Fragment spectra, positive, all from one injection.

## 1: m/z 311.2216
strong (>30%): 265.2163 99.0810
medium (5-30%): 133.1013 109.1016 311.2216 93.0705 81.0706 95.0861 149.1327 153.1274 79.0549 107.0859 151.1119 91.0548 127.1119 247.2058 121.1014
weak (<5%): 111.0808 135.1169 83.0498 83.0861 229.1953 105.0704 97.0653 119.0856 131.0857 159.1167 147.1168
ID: Likely formula C18H30O4 ([M+H]+, ion C18H31O4+). Elutes at 331 s.
Peak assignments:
311.2216: precursor
265.2163: C17H29O2+ loss of CH2O2
247.2058: C17H27O+ loss of CH2O2 + H2O
153.1274: C10H17O+
151.1119: C10H15O+
149.1327: C11H17+
135.1169: C10H15+
133.1013: C10H13+
127.1119: C8H15O+
121.1014: C9H13+
111.0808: C7H11O+
109.1016: C8H13+
107.0859: C8H11+
99.0810: C6H11O+
95.0861: C7H11+
93.0705: C7H9+
91.0548: C7H7+
83.0498: C5H7O+
81.0706: C6H9+
79.0549: C6H7+

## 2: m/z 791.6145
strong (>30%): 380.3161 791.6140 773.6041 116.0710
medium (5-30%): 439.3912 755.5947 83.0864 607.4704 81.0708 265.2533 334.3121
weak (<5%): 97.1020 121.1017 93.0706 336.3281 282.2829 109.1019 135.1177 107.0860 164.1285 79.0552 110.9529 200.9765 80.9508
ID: Losses from the precursor: 2 H2O to 755.5947. Fragments with one fitting formula: 116.0710 C5H10NO2+. Elutes at 332 s.

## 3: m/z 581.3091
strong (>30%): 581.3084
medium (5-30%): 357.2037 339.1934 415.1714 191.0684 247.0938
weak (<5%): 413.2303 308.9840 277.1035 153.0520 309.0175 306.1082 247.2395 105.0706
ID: Likely formula C32H46O8 ([M+Na]+, ion C32H46NaO8+). Elutes at 353 s.

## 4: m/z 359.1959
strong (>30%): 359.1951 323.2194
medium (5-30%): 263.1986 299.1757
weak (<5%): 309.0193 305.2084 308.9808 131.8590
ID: Losses from the precursor: HCl to 323.2194, C2H4O2 to 299.1757. Elutes at 360 s.

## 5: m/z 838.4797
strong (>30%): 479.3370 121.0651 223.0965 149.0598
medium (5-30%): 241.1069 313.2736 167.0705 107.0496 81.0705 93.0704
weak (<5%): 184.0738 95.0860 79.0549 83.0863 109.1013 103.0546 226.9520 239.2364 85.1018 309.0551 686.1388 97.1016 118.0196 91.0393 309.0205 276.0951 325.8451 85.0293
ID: Fragments with one fitting formula: 121.0651 C8H9O+, 107.0496 C7H7O+, 93.0704 C7H9+, 81.0705 C6H9+. Elutes at 378 s.

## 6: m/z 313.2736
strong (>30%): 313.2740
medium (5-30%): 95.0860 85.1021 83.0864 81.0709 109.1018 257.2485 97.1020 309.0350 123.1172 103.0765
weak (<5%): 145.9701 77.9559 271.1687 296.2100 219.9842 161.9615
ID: Likely the lipid MG 16:0 (C19H38O4, [M+H-H2O]+). Elutes at 389 s.
Peak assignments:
313.2740: precursor
257.2485: C16H33O2+ loss of C3H4O
123.1172: C9H15+
109.1018: C8H13+
103.0765: C5H11O2+
97.1020: C7H13+
95.0860: C7H11+
85.1021: C6H13+
83.0864: C6H11+
81.0709: C6H9+

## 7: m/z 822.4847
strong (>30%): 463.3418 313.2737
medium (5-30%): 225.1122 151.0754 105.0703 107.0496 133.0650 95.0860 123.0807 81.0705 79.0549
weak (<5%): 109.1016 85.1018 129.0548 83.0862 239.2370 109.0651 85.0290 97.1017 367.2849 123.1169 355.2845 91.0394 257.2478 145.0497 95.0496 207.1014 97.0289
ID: Tentative composition C40H72NO16+. This ion alone may not settle the call. Elutes at 393 s.

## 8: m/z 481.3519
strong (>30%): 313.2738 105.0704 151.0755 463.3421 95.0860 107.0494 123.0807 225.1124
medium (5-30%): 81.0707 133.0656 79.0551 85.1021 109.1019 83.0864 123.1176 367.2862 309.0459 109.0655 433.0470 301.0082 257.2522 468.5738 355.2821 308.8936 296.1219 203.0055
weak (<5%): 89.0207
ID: Tentative composition C28H49O6+. Elutes at 394 s.
Peak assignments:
463.3421: C28H47O5+ loss of H2O
367.2862: C22H39O4+
225.1124: C12H17O4+
151.0755: C9H11O2+
133.0656: C9H9O+
123.1176: C9H15+
123.0807: C8H11O+
109.1019: C8H13+
109.0655: C7H9O+
107.0494: C7H7O+
105.0704: C8H9+
95.0860: C7H11+
85.1021: C6H13+
83.0864: C6H11+
81.0707: C6H9+
79.0551: C6H7+

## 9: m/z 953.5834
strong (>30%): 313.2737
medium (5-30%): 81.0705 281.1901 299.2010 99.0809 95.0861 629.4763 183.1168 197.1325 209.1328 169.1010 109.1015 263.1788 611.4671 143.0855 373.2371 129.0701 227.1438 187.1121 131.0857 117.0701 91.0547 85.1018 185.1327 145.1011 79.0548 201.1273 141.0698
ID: Fragments with one fitting formula: 131.0857 C10H11+, 129.0701 C10H9+, 117.0701 C9H9+, 109.1015 C8H13+, 99.0809 C6H11O+, 95.0861 C7H11+, 91.0547 C7H7+, 85.1018 C6H13+, 81.0705 C6H9+, 79.0548 C6H7+. Elutes at 395 s.

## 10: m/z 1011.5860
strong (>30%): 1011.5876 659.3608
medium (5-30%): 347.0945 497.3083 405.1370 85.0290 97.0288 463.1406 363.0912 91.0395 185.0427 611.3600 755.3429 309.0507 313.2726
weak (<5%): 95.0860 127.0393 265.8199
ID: Fragments with one fitting formula: 127.0393 C6H7O3+, 97.0288 C5H5O2+, 95.0860 C7H11+, 91.0395 C3H7O3+, 85.0290 C4H5O2+. Elutes at 395 s.

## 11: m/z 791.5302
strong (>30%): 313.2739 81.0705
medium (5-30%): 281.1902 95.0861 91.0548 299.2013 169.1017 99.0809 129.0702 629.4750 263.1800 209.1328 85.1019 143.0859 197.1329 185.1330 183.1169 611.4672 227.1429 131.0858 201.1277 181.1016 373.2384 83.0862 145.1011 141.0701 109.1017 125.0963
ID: Fragments with one fitting formula: 169.1017 C13H13+, 143.0859 C11H11+, 141.0701 C11H9+, 131.0858 C10H11+, 129.0702 C10H9+, 125.0963 C8H13O+, 109.1017 C8H13+, 99.0809 C6H11O+, 95.0861 C7H11+, 91.0548 C7H7+, 85.1019 C6H13+, 83.0862 C6H11+, 81.0705 C6H9+. Elutes at 396 s.

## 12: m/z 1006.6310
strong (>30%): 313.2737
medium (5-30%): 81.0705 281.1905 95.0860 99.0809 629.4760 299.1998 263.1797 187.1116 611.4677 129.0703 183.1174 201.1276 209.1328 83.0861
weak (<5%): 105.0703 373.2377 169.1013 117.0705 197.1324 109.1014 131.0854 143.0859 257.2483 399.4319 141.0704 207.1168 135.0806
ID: Fragments with one fitting formula: 129.0703 C10H9+, 99.0809 C6H11O+, 95.0860 C7H11+, 83.0861 C6H11+, 81.0705 C6H9+. Elutes at 396 s.

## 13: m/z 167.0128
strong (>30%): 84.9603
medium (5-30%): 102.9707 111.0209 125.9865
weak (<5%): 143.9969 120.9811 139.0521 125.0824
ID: Probably not a sample metabolite as such: calcium adduct ion, CaC5H7N2O2+. Elutes at 401 s.

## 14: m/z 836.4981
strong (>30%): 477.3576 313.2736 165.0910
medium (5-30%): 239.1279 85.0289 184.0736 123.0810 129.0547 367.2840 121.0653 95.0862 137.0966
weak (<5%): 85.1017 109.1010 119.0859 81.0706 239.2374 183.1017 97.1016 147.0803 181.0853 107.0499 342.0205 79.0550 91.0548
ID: Fragments with one fitting formula: 137.0966 C9H13O+, 129.0547 C6H9O3+, 123.0810 C8H11O+, 121.0653 C8H9O+, 95.0862 C7H11+, 85.0289 C4H5O2+. Elutes at 404 s.

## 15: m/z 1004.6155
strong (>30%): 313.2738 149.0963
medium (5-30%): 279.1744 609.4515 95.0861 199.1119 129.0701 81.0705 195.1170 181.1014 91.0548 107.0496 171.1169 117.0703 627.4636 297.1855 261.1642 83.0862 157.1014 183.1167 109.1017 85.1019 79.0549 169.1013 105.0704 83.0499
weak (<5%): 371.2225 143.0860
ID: Fragments with one fitting formula: 169.1013 C13H13+, 157.1014 C12H13+, 149.0963 C10H13O+, 129.0701 C10H9+, 117.0703 C9H9+, 109.1017 C8H13+, 107.0496 C7H7O+, 105.0704 C8H9+, 95.0861 C7H11+, 91.0548 C7H7+, 85.1019 C6H13+, 83.0862 C6H11+, 83.0499 C5H7O+, 81.0705 C6H9+, 79.0549 C6H7+. Elutes at 404 s.

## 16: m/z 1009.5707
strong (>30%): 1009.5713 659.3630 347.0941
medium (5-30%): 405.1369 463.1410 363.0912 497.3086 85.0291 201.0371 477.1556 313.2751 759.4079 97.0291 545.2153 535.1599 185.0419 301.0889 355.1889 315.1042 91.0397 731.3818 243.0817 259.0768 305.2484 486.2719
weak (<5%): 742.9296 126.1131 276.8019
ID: Fragments with one fitting formula: 97.0291 C5H5O2+, 91.0397 C3H7O3+, 85.0291 C4H5O2+. Elutes at 405 s.

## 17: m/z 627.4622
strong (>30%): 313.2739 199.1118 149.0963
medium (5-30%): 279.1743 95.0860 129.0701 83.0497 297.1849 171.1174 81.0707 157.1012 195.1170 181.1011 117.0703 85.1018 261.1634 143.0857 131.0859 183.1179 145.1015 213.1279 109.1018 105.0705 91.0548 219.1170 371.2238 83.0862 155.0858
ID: Tentative composition C39H63O6+. Elutes at 405 s.
Peak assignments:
371.2238: C23H31O4+
313.2739: C19H37O3+
219.1170: C17H15+
213.1279: C15H17O+
199.1118: C14H15O+
195.1170: C15H15+
183.1179: C14H15+
181.1011: C14H13+
171.1174: C13H15+
157.1012: C12H13+
155.0858: C12H11+
149.0963: C10H13O+
145.1015: C11H13+
143.0857: C11H11+
131.0859: C10H11+
129.0701: C10H9+
117.0703: C9H9+
109.1018: C8H13+
105.0705: C8H9+
95.0860: C7H11+
91.0548: C7H7+
85.1018: C6H13+
83.0862: C6H11+
83.0497: C5H7O+
81.0707: C6H9+

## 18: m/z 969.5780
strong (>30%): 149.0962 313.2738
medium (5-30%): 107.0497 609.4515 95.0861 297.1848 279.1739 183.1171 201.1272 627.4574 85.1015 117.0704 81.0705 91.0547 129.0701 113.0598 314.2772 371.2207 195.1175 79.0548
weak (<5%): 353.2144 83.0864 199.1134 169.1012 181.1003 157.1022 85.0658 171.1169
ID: Fragments with one fitting formula: 129.0701 C10H9+, 117.0704 C9H9+, 113.0598 C6H9O2+, 107.0497 C7H7O+, 95.0861 C7H11+, 91.0547 C7H7+, 85.1015 C6H13+, 81.0705 C6H9+, 79.0548 C6H7+. Elutes at 406 s.

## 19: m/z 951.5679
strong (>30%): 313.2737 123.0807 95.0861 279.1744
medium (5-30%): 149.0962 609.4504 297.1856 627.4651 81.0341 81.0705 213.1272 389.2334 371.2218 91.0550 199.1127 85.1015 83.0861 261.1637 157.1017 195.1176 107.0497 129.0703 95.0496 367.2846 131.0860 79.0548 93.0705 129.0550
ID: Losses from the precursor: C12H20O10 to 627.4651. Fragments with one fitting formula: 157.1017 C12H13+, 149.0962 C10H13O+, 131.0860 C10H11+, 129.0703 C10H9+, 129.0550 C6H9O3+, 123.0807 C8H11O+, 107.0497 C7H7O+, 95.0861 C7H11+, 95.0496 C6H7O+, 93.0705 C7H9+, 91.0550 C7H7+, 85.1015 C6H13+, 83.0861 C6H11+, 81.0705 C6H9+, 81.0341 C5H5O+, 79.0548 C6H7+. Elutes at 406 s.

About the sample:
Organism: Stachytarpheta cayennensis
Mass spectrometer: Q Exactive
Method: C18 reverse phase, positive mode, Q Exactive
Latitude and longitude as deposited: 21.64 N, 158.07 W
Material: plant
Extract: methanol-water (4:1)
Project: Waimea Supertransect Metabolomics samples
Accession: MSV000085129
